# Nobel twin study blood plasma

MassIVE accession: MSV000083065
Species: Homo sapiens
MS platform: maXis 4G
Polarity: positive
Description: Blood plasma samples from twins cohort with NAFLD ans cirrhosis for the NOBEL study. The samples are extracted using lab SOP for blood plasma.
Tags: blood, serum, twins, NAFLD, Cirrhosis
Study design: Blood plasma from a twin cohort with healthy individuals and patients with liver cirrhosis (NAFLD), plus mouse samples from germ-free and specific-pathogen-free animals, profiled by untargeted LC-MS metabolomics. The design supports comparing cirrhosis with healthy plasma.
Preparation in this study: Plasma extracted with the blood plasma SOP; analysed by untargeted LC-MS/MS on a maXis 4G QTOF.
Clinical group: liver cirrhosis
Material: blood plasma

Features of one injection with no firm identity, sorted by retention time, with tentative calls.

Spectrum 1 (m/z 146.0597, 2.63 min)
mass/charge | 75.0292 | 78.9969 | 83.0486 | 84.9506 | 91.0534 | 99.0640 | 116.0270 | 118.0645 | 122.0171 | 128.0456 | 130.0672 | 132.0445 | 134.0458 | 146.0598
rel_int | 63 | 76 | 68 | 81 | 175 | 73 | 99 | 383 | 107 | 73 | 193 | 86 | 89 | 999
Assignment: Ion formula probably C9H8NO+.

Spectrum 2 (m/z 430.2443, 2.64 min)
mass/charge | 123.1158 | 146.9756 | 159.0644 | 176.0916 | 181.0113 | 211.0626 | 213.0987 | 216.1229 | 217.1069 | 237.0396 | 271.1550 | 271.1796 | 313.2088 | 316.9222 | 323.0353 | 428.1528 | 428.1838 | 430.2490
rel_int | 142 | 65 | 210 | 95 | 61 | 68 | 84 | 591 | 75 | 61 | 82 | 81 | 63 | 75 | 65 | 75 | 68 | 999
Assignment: Tentative formulas, best first: C21H36NO8+, score 0.11. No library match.

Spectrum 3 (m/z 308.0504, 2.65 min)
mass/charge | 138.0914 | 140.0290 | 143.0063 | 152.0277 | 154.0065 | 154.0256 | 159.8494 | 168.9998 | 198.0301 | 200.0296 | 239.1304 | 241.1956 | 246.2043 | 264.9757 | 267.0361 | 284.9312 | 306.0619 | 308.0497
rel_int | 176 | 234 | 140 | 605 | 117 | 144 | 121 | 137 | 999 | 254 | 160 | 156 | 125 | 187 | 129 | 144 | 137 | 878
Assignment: Ion formula C15H15ClNO2S+; adduct and structure open.

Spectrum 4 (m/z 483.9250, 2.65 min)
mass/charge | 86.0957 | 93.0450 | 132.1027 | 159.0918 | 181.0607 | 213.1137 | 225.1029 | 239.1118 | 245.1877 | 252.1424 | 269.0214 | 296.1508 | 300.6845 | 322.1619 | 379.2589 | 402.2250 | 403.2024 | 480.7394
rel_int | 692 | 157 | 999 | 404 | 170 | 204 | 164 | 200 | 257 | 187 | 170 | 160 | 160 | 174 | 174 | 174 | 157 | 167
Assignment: Fragments with one fitting formula: 159.0918 C10H11N2+, 93.0450 C5H5N2+. No confident formula. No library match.

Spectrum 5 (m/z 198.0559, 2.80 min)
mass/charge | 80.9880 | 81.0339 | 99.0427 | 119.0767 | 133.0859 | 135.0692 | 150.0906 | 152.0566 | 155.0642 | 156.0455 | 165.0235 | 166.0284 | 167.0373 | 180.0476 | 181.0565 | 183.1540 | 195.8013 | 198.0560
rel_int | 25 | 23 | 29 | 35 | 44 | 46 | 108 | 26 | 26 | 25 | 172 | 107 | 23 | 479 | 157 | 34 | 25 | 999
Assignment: Losses from the precursor: CH4O to 166.0284. Fragments with one fitting formula: 150.0906 C9H12NO+, 133.0859 C6H13O3+. No confident formula. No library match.

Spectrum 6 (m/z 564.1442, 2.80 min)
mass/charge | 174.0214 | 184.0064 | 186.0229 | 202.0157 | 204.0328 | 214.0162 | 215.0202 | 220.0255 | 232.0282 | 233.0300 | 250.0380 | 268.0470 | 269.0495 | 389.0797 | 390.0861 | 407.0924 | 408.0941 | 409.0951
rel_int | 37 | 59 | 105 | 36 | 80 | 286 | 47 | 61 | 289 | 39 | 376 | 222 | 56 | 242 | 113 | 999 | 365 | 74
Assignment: No confident formula. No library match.

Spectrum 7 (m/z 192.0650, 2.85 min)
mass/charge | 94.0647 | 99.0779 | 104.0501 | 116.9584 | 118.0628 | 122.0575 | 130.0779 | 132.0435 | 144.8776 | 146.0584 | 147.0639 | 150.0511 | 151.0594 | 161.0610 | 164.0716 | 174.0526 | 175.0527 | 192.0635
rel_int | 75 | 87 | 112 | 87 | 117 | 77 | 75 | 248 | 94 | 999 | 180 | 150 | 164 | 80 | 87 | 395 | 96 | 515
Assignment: Losses from the precursor: CH2O2 to 146.0584, C2H4O2 to 132.0435. Fragments with one fitting formula: 94.0647 C6H8N+. No confident formula. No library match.

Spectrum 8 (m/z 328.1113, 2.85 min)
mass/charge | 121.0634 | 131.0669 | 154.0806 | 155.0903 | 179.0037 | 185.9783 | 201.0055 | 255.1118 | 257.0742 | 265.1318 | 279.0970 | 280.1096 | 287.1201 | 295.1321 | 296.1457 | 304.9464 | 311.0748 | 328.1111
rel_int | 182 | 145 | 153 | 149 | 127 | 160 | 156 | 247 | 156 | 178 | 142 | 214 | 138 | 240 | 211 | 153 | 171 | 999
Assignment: Ion formula probably C17H18N3O2S+.

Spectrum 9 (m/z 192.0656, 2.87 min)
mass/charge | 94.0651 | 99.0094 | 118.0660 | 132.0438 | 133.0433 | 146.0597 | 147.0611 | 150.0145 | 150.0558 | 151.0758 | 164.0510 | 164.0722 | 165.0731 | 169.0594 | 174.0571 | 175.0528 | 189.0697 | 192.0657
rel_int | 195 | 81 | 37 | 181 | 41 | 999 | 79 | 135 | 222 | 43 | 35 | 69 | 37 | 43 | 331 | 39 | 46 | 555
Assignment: Likely formula C10H9NO3 ([M+H]+, ion C10H10NO3+). This scan alone may not settle the call. (p = 0.76).
Peak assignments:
- 94.0651 C6H8N+ (C4H2O3 lost)
- 132.0438 C8H6NO+ (C2H4O2 lost)
- 146.0597 C9H8NO+ (CH2O2 lost)
- 192.0657 precursor
Candidates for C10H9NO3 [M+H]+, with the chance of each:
- (2-oxo-2,3-dihydro-1H-indol-3-yl)acetic acid, O=C(O)CC1C(O)=Nc2ccccc21 0.30
- 2-oxo-1,2,3,4-tetrahydroquinoline-4-carboxylic acid, O=C(O)C1CC(O)=Nc2ccccc21 0.03
- something else 0.67

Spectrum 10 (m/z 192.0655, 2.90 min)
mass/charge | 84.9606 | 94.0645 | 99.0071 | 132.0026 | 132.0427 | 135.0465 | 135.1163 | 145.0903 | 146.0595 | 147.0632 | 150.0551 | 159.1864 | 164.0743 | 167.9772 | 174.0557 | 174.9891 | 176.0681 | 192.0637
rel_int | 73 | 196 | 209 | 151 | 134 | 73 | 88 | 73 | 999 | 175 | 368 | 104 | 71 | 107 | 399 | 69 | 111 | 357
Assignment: Likely formula C10H9NO3 ([M+H]+, ion C10H10NO3+). This scan alone may not settle the call. (p = 0.84).
Peak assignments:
- 94.0645 C6H8N+ (C4H2O3 lost)
- 99.0071 C4H3O3+ (C6H7N lost)
- 146.0595 C9H8NO+ (CH2O2 lost)
- 150.0551 C8H8NO2+ (C2H2O lost)
- 192.0637 precursor

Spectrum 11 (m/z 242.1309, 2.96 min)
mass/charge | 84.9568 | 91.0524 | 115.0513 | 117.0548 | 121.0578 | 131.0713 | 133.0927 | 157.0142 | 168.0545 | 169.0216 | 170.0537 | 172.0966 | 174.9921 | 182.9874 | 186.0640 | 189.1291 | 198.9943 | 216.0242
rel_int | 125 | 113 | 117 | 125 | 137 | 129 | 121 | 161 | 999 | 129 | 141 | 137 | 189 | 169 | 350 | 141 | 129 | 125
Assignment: Ion formula probably C13H21ClNO+. Some main peaks are unassigned, so the spectrum may be mixed.

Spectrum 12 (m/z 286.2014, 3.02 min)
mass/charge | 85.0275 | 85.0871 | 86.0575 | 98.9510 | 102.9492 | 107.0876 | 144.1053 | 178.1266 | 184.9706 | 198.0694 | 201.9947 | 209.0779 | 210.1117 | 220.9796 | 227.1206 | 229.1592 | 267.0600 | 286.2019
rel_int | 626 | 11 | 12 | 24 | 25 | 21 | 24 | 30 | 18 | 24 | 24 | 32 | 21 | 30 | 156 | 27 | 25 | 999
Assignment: Ion formula C15H28NO4+; adduct and structure open. This scan alone may not settle the call. (p = 0.97).
Peak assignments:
- 85.0275 C4H5O2+
- 286.2019 precursor

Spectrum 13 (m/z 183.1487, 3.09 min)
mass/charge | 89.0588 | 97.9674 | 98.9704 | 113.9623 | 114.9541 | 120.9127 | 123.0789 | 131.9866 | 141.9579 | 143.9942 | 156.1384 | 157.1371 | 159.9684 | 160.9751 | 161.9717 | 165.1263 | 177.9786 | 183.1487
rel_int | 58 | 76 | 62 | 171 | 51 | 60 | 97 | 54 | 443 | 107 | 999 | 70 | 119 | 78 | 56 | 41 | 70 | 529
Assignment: Likely formula C10H18N2O ([M+H]+, ion C10H19N2O+). This scan alone may not settle the call. (p = 0.85).
Peak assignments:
- 156.1384 C9H18NO+ (HCN lost)
- 183.1487 precursor

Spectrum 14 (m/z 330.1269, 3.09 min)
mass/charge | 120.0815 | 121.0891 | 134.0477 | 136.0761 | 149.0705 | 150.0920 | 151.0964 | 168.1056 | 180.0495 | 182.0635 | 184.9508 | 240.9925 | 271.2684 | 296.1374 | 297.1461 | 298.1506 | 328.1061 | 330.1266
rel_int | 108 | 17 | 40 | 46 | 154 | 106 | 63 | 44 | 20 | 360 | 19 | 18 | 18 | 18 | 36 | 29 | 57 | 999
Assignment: [M+H]+ of C17H19N3O2S, probably Ufiprazole, COc1ccc2nc(SCc3ncc(C)c(OC)c3C)[nH]c2c1. Likely class: Benzimidazoles. This scan alone may not settle the call. (p = 0.86).
Peak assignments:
- 134.0477 C7H6N2O+•
- 136.0761 C8H10NO+ (piece *c1ncc(C)c(OC)c1C)
- 149.0705 C8H9N2O+ (piece *c1nc2ccc(OC)cc2[nH]1)
- 150.0920 C9H12NO+ (piece *Cc1ncc(C)c(OC)c1C)
- 182.0635 C9H12NOS+ (piece *SCc1ncc(C)c(OC)c1C)
- 330.1266 precursor
Candidates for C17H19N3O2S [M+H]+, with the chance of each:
- Ufiprazole, COc1ccc2nc(SCc3ncc(C)c(OC)c3C)[nH]c2c1 0.86
- something else 0.14

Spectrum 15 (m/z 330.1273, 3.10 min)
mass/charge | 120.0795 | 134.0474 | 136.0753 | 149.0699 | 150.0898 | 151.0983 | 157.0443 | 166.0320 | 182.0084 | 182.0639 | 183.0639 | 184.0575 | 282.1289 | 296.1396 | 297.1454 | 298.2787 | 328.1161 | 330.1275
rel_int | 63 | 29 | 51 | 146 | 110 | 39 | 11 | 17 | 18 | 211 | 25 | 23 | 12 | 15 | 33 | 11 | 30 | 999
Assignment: [M+H]+ of C17H19N3O2S, probably Ufiprazole, COc1ccc2nc(SCc3ncc(C)c(OC)c3C)[nH]c2c1. Likely class: Benzimidazoles. This scan alone may not settle the call. (p = 0.86).
Peak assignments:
- 134.0474 C7H6N2O+•
- 136.0753 C8H10NO+ (piece *c1ncc(C)c(OC)c1C)
- 149.0699 C8H9N2O+ (piece *c1nc2ccc(OC)cc2[nH]1)
- 151.0983 C9H13NO+•
- 166.0320 C8H8NOS+
- 182.0639 C9H12NOS+ (piece *SCc1ncc(C)c(OC)c1C)
- 296.1396 C17H18N3O2+ (H2S lost)
- 330.1275 precursor
Candidates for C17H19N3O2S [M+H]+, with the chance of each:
- Ufiprazole, COc1ccc2nc(SCc3ncc(C)c(OC)c3C)[nH]c2c1 0.86
- something else 0.14

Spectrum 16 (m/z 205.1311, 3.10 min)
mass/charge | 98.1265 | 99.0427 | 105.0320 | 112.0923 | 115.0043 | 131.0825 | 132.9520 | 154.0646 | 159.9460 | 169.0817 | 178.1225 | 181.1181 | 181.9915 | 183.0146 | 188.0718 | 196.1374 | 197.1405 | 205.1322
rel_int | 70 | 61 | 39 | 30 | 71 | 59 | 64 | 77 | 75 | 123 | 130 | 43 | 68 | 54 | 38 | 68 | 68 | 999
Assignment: Ion formula C10H18N2NaO+; adduct and structure open. This scan alone may not settle the call.

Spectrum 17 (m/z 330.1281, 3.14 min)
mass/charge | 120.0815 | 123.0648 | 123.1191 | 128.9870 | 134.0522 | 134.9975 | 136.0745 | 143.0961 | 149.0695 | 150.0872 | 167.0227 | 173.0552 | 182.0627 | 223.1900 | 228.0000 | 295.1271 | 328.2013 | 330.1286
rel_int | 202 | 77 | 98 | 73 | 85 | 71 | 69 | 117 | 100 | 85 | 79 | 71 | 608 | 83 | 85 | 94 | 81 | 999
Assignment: Fragments with one fitting formula: 173.0552 C6H9N2O4+, 123.0648 C4H11O4+. No confident formula. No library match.

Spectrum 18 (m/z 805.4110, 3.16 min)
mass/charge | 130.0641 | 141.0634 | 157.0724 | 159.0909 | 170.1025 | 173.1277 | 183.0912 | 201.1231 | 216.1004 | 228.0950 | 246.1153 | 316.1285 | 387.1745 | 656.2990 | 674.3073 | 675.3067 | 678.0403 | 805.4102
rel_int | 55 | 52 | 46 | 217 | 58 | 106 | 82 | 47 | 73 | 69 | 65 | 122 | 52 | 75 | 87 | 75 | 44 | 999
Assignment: Fragments with one fitting formula: 173.1277 C8H17N2O2+, 159.0909 C10H11N2+. No confident formula. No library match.

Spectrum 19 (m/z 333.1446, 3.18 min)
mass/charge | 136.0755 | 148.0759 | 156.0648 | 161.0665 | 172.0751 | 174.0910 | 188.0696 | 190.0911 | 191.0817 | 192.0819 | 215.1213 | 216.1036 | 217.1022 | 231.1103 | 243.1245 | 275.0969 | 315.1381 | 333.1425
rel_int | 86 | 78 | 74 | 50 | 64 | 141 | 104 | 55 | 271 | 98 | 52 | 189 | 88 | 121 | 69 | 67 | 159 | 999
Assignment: Ion formula probably C17H21N2O5+. (p = 0.53).
Peak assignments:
- 136.0755 C8H10NO+
- 148.0759 C9H10NO+
- 156.0648 C7H10NO3+
- 172.0751 C11H10NO+
- 174.0910 C11H12NO+
- 188.0696 C11H10NO2+
- 191.0817 C10H11N2O2+
- 243.1245 C15H17NO2+•
- 333.1425 precursor

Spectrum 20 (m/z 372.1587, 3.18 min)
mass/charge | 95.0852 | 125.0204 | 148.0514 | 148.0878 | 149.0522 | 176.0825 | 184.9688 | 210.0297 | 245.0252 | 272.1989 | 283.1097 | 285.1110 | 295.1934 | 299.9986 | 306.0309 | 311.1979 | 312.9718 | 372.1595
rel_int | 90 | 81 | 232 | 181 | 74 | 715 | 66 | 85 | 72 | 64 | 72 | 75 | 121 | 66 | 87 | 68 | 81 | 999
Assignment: Tentatively Trazodone, O=c1n(CCCN2CCN(c3cccc(Cl)c3)CC2)nc2ccccn12 (C19H22ClN5O, [M+H]+). Likely class: Diazinanes. (p = 0.56).
Peak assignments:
- 95.0852 C7H11+
- 148.0514 C6H11ClNO+
- 148.0878 C7H15ClN+
- 176.0825 C8H15ClNO+
- 210.0297 C8H7ClN4O+•
- 372.1595 precursor
Candidates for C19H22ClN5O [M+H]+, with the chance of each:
- Trazodone, O=c1n(CCCN2CCN(c3cccc(Cl)c3)CC2)nc2ccccn12 0.56
- O=c1n(CCCN2CCN(c3ccc(Cl)cc3)CC2)nc2ccccn12 0.06
- something else 0.38

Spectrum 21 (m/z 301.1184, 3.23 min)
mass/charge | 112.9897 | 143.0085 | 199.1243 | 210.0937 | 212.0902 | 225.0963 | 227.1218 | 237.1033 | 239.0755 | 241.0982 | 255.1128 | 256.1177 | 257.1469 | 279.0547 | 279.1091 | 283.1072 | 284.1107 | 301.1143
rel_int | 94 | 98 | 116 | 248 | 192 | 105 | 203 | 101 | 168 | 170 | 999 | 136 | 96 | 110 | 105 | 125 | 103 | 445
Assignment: Likely formula C16H16N2O4 ([M+H]+, ion C16H17N2O4+).

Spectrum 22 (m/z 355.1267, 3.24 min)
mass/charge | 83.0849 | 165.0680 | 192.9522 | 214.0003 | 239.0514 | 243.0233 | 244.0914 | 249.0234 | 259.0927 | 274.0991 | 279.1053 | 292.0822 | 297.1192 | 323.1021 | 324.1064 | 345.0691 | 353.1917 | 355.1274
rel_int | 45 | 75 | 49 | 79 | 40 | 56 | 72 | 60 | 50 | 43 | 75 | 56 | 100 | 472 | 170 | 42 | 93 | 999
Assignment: Ion formula probably C17H20N2NaO5+. Another ion of the same compound would help confirm this.

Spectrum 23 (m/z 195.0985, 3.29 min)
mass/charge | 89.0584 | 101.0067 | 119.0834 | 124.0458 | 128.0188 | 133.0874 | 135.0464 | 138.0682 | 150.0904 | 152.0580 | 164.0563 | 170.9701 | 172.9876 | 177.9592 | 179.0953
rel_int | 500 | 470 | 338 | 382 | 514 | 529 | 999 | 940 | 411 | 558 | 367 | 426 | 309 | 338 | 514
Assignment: Ion formula probably C9H16NaO3+. This scan alone may not settle the call.

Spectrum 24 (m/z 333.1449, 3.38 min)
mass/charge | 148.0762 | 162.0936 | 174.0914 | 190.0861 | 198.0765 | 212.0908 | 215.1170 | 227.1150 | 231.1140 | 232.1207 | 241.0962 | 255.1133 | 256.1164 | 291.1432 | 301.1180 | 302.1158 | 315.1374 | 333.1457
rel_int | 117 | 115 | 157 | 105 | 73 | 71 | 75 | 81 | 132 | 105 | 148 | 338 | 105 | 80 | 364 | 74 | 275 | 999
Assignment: Ion formula probably C17H21N2O5+.

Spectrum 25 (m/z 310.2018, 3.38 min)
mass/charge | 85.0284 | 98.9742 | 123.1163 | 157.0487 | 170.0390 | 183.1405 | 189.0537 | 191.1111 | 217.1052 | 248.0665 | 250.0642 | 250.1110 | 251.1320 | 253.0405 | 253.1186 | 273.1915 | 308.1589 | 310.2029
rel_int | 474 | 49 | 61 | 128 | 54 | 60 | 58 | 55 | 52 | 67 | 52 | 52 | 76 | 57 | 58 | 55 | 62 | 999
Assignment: Fragments with one fitting formula: 123.1163 C9H15+, 85.0284 C4H5O2+. Tentative formulas, best first: C17H28NO4+, score 0.09. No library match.
